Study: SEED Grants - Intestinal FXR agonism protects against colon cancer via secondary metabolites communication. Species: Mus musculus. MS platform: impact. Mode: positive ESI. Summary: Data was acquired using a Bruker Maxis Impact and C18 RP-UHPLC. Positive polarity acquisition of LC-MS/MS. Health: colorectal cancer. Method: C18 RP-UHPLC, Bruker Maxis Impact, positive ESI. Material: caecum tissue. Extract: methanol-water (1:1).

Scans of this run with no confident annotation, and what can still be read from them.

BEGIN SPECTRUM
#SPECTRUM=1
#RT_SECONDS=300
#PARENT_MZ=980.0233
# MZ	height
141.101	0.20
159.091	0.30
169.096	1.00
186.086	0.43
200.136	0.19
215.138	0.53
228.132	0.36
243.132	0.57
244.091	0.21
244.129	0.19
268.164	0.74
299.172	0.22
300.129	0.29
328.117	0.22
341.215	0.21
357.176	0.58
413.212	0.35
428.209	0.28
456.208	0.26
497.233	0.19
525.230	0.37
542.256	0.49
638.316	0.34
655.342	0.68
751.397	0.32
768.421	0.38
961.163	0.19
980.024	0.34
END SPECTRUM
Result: Small ions: 159.091 C10H11N2+. Often a marker: 159.091 (tryptophan immonium); isomers are possible.

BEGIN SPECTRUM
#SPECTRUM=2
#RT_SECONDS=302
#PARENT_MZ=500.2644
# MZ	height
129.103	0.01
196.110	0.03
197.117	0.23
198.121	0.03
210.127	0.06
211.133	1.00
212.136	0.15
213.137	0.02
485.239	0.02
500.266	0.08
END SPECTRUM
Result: Ion formula probably C28H38NO7+. This scan alone may not settle the call.
Assigned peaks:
- 500.266: C28H38NO7+ precursor
- 211.133: C12H19O3+
- 210.127: C15H16N+
- 197.117: C11H17O3+

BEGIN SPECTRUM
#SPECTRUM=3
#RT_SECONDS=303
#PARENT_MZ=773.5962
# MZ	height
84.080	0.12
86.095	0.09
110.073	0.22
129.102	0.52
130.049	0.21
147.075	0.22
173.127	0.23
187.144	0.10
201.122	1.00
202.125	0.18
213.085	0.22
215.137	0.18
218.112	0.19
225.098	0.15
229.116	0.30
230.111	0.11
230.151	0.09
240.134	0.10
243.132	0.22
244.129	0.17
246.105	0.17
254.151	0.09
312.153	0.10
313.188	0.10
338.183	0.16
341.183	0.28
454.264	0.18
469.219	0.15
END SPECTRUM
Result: Small ions: 147.075 C5H11N2O3+, 130.049 C5H8NO3+, 86.095 C5H12N+, 84.080 C5H10N+.

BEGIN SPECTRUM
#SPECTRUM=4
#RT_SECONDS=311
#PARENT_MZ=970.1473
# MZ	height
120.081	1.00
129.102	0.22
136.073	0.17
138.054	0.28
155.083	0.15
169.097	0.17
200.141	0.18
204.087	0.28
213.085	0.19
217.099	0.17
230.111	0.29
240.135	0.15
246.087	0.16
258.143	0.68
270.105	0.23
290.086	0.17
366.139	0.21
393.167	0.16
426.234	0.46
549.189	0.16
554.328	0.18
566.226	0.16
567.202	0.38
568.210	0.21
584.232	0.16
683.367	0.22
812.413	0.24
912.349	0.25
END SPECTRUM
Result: Small ions: 120.081 C8H10N+. Often a marker: 120.081 (phenylalanine immonium); isomers are possible.

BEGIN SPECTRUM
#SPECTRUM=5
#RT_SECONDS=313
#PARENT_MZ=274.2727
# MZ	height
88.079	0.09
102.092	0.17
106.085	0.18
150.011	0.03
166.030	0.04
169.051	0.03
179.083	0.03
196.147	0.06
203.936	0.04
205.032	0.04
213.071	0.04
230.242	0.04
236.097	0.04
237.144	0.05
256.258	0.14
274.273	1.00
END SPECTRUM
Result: Likely Lauryldiethanolamine, CCCCCCCCCCCCN(CCO)CCO or a close isomer (C16H35NO2, [M+H]+).

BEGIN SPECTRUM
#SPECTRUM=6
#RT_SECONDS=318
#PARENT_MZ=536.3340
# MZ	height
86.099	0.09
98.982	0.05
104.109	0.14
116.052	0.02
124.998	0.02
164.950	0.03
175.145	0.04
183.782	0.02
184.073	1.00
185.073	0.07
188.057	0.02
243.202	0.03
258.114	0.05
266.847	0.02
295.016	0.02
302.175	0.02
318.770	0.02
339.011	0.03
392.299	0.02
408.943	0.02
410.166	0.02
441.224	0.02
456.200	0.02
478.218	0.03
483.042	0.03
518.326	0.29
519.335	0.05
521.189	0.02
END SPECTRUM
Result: Probably PC 18:1, C26H50NO8P, as [M+H]+. This scan alone may not settle the call.
Assigned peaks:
- 518.326: C26H49NO7P+ (H2O lost)
- 184.073: C5H15NO4P+

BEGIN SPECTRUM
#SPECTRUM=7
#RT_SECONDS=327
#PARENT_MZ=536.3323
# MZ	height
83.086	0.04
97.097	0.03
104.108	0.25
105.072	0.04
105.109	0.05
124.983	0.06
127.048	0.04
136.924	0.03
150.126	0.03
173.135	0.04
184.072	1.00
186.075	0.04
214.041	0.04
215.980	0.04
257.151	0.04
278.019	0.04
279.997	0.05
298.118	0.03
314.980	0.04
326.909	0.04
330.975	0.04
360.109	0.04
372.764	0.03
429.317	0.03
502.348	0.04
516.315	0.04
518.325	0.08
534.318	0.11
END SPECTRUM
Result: Ion formula probably C26H51NO8P+. Class: Glycerophospholipids.
Assigned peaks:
- 518.325: C26H49NO7P+ (H2O lost)
- 257.151: C10H26O5P+
- 184.072: C5H15NO4P+
- 83.086: C6H11+

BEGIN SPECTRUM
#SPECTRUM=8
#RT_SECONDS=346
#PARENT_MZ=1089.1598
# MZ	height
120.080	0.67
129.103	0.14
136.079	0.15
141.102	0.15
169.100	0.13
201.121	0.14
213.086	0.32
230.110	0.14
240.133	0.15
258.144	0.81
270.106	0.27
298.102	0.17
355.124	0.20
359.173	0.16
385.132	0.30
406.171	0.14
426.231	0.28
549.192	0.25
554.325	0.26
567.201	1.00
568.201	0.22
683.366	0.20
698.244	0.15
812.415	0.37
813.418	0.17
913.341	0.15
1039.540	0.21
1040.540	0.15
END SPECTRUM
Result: Small ions: 169.100 C13H13+, 129.103 C6H13N2O+.

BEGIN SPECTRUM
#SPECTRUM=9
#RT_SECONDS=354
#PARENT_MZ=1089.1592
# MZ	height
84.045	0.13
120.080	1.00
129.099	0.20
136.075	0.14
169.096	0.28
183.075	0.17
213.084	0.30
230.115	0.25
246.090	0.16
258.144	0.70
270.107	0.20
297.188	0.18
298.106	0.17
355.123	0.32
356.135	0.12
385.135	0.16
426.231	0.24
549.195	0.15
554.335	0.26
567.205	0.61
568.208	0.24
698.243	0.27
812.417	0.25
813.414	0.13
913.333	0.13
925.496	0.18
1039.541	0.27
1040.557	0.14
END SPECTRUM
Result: Small ions: 84.045 C4H6NO+.

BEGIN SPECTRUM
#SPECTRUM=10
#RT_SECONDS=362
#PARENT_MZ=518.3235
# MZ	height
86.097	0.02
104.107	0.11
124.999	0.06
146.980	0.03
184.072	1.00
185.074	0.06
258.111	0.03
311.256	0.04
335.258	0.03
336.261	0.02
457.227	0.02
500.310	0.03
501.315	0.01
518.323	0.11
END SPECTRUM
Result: Likely formula C26H48NO7P ([M+H]+, ion C26H49NO7P+). Class: Glycerophospholipids.
Assigned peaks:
- 518.323: C26H49NO7P+ precursor
- 184.072: C5H15NO4P+
- 124.999: C2H6O4P+
- 104.107: C5H14NO+

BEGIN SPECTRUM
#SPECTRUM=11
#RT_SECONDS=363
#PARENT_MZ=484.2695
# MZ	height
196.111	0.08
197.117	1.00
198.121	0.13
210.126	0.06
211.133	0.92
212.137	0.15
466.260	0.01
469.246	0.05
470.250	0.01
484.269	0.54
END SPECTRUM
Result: Ion formula probably C21H43NO9P+. This scan alone may not settle the call.
Assigned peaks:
- 484.269: C21H43NO9P+ precursor
- 211.133: C12H19O3+
- 210.126: C15H16N+
- 197.117: C11H17O3+
- 196.111: C14H14N+

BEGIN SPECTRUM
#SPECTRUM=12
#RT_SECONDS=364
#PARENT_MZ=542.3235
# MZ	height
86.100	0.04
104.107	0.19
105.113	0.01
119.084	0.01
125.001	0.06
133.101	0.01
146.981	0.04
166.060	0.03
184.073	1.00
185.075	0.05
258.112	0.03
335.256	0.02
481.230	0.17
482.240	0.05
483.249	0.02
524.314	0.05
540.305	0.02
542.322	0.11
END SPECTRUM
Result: Probably LPC 20:5, C28H48NO7P, as [M+H]+.
Assigned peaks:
- 542.322: C28H49NO7P+ precursor
- 524.314: C28H47NO6P+ (H2O lost)
- 184.073: C5H15NO4P+
- 104.107: C5H14NO+

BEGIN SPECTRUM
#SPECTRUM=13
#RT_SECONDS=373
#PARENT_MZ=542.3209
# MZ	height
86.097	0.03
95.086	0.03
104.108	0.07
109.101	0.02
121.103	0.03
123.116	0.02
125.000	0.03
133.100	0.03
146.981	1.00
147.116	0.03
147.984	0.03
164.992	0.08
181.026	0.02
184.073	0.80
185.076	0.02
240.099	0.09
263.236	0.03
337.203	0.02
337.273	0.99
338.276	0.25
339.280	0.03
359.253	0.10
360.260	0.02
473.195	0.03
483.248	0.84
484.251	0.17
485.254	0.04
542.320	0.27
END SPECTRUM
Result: Likely formula C26H50NO7P ([M+Na]+, ion C26H50NNaO7P+). Class: Glycerophospholipids.
Assigned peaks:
- 542.320: C26H50NNaO7P+ precursor
- 483.248: C23H41NaO7P+ (C3H9N lost)
- 359.253: C21H36NaO3+
- 164.992: C2H7NaO5P+
- 146.981: C2H5NaO4P+
- 104.108: C5H14NO+

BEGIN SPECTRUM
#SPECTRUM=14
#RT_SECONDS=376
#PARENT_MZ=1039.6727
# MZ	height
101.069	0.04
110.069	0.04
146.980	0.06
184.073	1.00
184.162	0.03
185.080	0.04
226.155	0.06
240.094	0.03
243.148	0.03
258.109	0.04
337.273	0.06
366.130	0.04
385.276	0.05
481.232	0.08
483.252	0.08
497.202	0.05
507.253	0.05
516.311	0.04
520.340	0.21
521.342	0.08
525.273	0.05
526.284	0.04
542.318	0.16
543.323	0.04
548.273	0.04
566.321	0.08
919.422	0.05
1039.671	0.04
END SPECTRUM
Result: Probably LPC 18:2, C26H50NO7P, as [2M+H]+. Another ion of the same compound would help confirm this.
Assigned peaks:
- 1039.671: C52H101N2O14P2+ precursor
- 337.273: C21H37O3+
- 258.109: C8H21NO6P+
- 226.155: C9H25NO3P+
- 185.080: C9H13O4+
- 184.073: C5H15NO4P+

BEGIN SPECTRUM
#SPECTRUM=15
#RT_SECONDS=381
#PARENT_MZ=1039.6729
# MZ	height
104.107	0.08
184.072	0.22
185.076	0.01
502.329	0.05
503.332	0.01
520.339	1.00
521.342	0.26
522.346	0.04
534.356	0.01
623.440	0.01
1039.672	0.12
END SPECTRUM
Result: Ion formula probably C52H101N2O14P2+. Some main peaks are unassigned, so the spectrum may be mixed.
